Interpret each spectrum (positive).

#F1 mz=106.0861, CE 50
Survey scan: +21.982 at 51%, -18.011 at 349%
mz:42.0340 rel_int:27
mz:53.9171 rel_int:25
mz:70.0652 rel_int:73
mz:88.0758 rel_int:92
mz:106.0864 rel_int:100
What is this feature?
Peaks explained: 88.0758 C4H10NO+, 70.0652 C4H8N+. Likely Diethanolamine, OCCNCCO (C4H11NO2, [M+H]+). Elutes at 7.0 min.
Ranked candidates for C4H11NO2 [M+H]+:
86% Diethanolamine, OCCNCCO
14% none of these

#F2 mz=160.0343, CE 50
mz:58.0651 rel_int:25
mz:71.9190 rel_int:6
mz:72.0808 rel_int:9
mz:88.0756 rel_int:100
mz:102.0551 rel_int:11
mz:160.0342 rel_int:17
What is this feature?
Not annotated. The spectrum may be mixed. Elutes at 7.0 min.

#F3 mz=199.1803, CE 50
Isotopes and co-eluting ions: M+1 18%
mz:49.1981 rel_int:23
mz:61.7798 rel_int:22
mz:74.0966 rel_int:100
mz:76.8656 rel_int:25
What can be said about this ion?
Likely formula C11H22N2O ([M+H]+, ion C11H23N2O+). This scan alone may not settle the call. Elutes at 7.1 min.
Ranked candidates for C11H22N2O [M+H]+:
14% 3-cyclohexyl-1,1-diethylurea, CCN(CC)C(=O)NC1CCCCC1
86% none of these

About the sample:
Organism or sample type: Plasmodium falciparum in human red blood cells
Acquired on: Thermo Orbitrap Exploris 240
This injection: time: 8 h; treatment: vehicle (DMSO); health: infected; material: red blood cells; strain: PfD7-GFP; chromatography: HILIC; Atlantis Premier BEH Z-HILIC (100 x 2.1mm, 1.7um)
Dataset: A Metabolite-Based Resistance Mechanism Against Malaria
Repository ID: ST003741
